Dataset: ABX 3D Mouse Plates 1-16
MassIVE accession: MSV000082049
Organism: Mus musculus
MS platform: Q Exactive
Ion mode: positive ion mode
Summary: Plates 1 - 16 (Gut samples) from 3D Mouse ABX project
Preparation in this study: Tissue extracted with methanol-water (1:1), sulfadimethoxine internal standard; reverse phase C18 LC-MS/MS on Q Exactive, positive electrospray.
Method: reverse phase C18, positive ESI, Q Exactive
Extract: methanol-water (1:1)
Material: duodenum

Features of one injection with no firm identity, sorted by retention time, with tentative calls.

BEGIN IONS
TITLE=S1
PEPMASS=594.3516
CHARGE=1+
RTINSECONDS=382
81.070 44 C6H9+
86.096 208 C5H12N+
104.107 999 C5H14NO+
146.982 238 C2H5NaO4P+
535.278 269 C27H45NaO7P+ (C3H9N lost)
END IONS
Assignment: Tentatively the lipid LPC 22:4 (C30H54NO7P, [M+Na]+). Estimated probability 0.62.

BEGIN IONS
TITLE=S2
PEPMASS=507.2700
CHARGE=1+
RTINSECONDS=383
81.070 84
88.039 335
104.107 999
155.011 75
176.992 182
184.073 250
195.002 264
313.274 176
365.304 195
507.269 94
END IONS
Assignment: Ion formula probably C22H45NaO9P+. This scan alone may not settle the call. Some main peaks are unassigned, so the spectrum may be mixed.

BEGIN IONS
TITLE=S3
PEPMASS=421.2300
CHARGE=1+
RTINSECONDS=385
69.899 39
76.908 38
98.984 249
146.982 374 C2H5NaO4P+
155.010 217
203.045 62 C6H13NaO4P+
221.055 89 C6H15NaO5P+
263.799 50
321.143 314 C12H27NaO6P+ (C6H12O lost)
421.232 999 C18H39NaO7P+ precursor
END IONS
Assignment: [M+Na]+ of C18H39O7P, probably Tri(butoxyethyl)phosphate, CCCCOCCOP(=O)(OCCOCCCC)OCCOCCCC. Class: Organic phosphoric acids and derivatives. Estimated probability 0.84.
Candidates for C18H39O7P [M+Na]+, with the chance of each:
  Tri(butoxyethyl)phosphate, CCCCOCCOP(=O)(OCCOCCCC)OCCOCCCC 84%
  tris[2-(2-methylpropoxy)ethyl] phosphate, CC(C)COCCOP(=O)(OCCOCC(C)C)OCCOCC(C)C 3%
  other 13%

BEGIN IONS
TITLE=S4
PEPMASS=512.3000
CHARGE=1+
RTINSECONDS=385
60.081 63 C3H10N+
86.096 218 C5H12N+
87.100 56
104.107 921 C5H14NO+
105.110 226
125.000 86 C2H6O4P+
184.073 999 C5H15NO4P+
185.077 293
186.078 69
327.290 72 C20H39O3+ (C3H8NO6P lost)
END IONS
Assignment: Tentatively the lipid LPS 17:0 (C23H46NO9P, [M+H]+). Estimated probability 0.61.

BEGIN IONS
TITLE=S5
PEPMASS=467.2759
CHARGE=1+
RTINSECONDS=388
57.070 368 C4H9+
71.086 275 C5H11+
81.070 160 C6H9+
83.086 190 C6H11+
85.101 188 C6H13+
95.086 252 C7H11+
98.984 215 H4O4P+
155.010 682 C3H8O5P+
313.273 999 C19H37O3+ (C3H7O5P lost)
327.289 250 C20H39O3+ (C2H5O5P lost)
END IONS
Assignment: Ion formula probably C22H44O8P+. Estimated probability 0.68.

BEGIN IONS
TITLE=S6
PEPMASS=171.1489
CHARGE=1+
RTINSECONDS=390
55.055 60 C4H7+ (C5H12N2O lost)
72.045 645 C3H6NO+ (C6H13N lost)
83.086 155 C6H11+ (C3H8N2O lost)
89.071 999 C3H9N2O+ (C6H10 lost)
89.940 56
107.950 61
125.961 70
130.966 147
148.977 291
171.149 921 C9H19N2O+ precursor
END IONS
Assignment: Tentatively 3-Cyclohexyl-1,1-dimethylurea, CN(C)C(=O)NC1CCCCC1 (C9H18N2O, [M+H]+). Estimated probability 0.58.
Candidates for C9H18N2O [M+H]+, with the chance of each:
  3-Cyclohexyl-1,1-dimethylurea, CN(C)C(=O)NC1CCCCC1 58%
  other 42%

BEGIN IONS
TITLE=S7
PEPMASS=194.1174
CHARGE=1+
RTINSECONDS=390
58.066 184 C3H8N+ (C8H8O2 lost)
107.049 34 C7H7O+ (C4H9NO lost)
135.044 737 C8H7O2+ (C3H9N lost)
148.977 24
194.117 999 C11H16NO2+ precursor
END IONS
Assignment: Tentatively (4-carboxyphenyl)methyl-trimethylazanium, C[N+](C)(C)Cc1ccc(C(=O)O)cc1 (C11H16NO2, [M]+). Estimated probability 0.58.
Candidates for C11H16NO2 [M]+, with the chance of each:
  (4-carboxyphenyl)methyl-trimethylazanium, C[N+](C)(C)Cc1ccc(C(=O)O)cc1 58%
  (3-carboxyphenyl)methyl-trimethylazanium, C[N+](C)(C)Cc1cccc(C(=O)O)c1 6%
  other 36%

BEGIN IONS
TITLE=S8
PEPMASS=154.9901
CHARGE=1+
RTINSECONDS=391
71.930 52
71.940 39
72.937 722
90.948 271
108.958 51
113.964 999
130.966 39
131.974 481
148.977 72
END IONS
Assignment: Likely inorganic or metal-containing ion. Estimated probability 0.80.
